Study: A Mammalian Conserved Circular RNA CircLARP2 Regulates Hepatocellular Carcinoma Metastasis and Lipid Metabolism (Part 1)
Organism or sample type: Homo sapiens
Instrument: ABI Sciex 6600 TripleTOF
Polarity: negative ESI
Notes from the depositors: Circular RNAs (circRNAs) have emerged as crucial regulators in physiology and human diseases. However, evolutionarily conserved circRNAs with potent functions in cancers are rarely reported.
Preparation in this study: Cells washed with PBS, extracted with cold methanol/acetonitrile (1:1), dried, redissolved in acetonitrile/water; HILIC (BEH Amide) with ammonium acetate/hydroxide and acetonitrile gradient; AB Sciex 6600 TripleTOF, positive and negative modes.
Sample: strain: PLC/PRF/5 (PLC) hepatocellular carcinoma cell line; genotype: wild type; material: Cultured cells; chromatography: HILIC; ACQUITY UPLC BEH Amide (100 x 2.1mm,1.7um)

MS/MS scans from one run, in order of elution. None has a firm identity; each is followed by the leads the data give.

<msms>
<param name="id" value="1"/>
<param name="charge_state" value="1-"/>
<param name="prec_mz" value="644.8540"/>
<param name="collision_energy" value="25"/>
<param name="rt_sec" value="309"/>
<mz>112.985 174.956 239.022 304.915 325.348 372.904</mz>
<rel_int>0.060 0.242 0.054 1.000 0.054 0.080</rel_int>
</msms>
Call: Likely inorganic or metal-containing ion. Estimated probability 0.80.

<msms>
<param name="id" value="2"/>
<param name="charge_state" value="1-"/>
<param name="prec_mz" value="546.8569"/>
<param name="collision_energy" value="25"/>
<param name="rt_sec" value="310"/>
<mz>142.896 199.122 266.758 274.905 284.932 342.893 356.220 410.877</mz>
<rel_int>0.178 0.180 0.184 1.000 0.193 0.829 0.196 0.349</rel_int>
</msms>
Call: Likely inorganic or metal-containing ion. Estimated probability 0.80.

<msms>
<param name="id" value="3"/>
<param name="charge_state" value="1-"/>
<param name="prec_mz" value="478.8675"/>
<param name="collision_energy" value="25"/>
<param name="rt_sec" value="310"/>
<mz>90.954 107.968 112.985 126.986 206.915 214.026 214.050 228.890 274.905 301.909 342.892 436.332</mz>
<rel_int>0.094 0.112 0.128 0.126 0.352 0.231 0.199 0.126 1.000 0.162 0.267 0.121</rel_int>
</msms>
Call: Likely inorganic or metal-containing ion. Estimated probability 0.80.

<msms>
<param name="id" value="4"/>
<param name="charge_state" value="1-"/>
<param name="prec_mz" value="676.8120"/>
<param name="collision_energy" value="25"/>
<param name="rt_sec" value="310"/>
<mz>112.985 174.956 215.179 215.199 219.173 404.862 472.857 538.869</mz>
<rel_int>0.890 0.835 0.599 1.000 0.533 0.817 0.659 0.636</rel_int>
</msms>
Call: Likely inorganic or metal-containing ion. Estimated probability 0.65.

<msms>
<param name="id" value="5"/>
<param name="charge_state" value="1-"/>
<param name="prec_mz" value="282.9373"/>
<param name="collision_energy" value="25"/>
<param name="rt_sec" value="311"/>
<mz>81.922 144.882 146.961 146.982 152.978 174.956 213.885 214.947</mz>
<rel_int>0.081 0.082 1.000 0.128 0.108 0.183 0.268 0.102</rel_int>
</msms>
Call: Likely inorganic or metal-containing ion. Estimated probability 0.80.

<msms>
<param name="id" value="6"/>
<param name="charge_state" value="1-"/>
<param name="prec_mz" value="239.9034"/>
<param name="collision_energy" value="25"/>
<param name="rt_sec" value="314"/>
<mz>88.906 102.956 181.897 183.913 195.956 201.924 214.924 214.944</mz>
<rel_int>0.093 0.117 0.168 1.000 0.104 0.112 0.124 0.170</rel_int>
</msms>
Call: Likely inorganic or metal-containing ion. Estimated probability 0.80.

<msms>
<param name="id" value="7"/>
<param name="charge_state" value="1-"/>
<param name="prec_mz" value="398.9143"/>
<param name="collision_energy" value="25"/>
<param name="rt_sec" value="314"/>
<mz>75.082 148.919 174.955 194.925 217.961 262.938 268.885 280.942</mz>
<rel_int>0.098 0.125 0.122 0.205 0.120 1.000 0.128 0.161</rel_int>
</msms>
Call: Likely inorganic or metal-containing ion. Estimated probability 0.80.

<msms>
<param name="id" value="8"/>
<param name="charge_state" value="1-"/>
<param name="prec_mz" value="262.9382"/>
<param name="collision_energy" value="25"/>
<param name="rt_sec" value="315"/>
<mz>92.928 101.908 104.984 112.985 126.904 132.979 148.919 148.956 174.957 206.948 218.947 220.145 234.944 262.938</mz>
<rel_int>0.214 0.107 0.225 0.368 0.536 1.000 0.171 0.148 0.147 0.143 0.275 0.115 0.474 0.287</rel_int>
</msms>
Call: Likely inorganic or metal-containing ion. Estimated probability 0.80.

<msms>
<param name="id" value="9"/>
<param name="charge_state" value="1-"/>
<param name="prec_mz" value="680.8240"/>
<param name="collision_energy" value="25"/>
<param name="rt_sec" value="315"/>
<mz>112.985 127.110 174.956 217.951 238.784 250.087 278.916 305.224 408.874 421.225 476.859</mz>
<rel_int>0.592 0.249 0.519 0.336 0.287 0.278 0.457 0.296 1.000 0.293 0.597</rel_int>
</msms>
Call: Likely inorganic or metal-containing ion. Estimated probability 0.80.

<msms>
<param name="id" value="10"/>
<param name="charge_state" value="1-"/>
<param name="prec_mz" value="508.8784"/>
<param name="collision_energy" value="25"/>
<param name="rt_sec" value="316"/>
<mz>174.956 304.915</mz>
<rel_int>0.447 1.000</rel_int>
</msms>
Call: Likely inorganic or metal-containing ion. This scan alone may not settle the call. Estimated probability 0.78.

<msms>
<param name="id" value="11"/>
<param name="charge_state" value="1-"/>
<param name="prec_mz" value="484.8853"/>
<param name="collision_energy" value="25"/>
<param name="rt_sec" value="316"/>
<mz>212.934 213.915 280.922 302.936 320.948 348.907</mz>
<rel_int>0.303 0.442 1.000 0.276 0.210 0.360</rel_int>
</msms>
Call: Likely inorganic or metal-containing ion. Estimated probability 0.80.

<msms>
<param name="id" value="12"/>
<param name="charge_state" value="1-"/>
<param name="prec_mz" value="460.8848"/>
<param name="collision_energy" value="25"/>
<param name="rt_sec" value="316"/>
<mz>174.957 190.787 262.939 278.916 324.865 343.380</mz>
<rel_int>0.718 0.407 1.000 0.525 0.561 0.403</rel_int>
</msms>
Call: Likely inorganic or metal-containing ion. Estimated probability 0.80.

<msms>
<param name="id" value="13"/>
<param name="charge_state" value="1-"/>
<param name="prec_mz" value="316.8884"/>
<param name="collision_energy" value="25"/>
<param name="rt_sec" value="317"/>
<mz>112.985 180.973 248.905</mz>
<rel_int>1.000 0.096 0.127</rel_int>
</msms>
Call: Likely inorganic or metal-containing ion. Estimated probability 0.80. The spectrum may be mixed.

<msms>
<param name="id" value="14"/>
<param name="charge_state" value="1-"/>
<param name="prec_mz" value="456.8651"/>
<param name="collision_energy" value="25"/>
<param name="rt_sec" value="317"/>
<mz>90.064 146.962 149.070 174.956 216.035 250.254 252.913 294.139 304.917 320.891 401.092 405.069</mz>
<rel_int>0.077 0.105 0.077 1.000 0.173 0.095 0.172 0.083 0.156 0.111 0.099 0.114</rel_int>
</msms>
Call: Likely inorganic or metal-containing ion. Estimated probability 0.80.

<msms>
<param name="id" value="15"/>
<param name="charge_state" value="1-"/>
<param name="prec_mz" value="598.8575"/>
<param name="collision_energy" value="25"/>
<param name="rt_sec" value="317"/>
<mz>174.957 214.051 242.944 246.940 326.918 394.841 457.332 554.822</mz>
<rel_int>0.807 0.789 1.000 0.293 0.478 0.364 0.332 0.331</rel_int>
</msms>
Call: Likely inorganic or metal-containing ion. Estimated probability 0.65.

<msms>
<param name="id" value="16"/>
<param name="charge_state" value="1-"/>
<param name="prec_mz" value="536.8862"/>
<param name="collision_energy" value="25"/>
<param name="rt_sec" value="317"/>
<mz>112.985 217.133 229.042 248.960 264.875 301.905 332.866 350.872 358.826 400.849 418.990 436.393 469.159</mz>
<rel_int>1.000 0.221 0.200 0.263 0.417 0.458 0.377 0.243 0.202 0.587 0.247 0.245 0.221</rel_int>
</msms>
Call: Likely inorganic or metal-containing ion. Estimated probability 0.65.
